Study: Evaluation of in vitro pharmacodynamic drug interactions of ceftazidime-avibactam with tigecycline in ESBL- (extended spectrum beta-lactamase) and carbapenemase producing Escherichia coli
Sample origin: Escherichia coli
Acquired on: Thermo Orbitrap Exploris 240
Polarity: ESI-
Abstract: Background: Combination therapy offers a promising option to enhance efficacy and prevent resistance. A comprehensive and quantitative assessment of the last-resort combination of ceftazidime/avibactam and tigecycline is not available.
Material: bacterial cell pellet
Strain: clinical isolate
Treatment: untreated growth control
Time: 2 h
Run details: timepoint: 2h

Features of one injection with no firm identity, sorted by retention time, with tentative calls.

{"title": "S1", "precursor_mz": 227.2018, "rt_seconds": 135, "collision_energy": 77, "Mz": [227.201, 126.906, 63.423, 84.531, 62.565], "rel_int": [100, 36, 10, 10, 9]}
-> Composition C14H27O2-; not identified further. A better scan would help confirm this.

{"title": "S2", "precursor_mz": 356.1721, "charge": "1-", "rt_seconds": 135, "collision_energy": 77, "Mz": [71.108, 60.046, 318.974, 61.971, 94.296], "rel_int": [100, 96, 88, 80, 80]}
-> Tentative composition C17H26NO7-. Another ion of the same compound would help confirm this. Some main peaks are unassigned, so the spectrum may be mixed.

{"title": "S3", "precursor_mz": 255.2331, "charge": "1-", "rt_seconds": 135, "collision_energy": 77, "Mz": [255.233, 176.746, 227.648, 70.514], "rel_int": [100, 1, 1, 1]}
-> Composition C16H31O2-; not identified further. A better scan would help confirm this.

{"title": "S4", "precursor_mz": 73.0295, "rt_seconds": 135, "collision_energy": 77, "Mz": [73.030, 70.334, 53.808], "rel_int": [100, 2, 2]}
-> Composition C3H5O2-; not identified further. A better scan would help confirm this.

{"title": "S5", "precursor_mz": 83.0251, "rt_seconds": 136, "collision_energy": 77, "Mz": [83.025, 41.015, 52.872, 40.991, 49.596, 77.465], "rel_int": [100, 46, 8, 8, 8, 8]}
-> Composition C3H3N2O-; not identified further. (p = 1.00)

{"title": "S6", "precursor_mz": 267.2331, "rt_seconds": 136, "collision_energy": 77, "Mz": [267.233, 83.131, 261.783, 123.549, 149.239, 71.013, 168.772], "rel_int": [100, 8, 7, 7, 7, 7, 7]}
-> Composition C17H31O2-; not identified further. A better scan would help confirm this.

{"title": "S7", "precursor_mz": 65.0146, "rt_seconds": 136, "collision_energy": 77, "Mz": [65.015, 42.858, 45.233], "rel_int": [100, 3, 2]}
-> Composition C3HN2-; not identified further. A better scan would help confirm this.

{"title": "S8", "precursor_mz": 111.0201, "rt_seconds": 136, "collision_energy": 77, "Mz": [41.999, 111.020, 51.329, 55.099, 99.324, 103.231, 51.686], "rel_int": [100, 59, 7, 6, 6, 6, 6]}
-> Composition C4H3N2O2-; not identified further. A better scan would help confirm this. (p = 0.98)
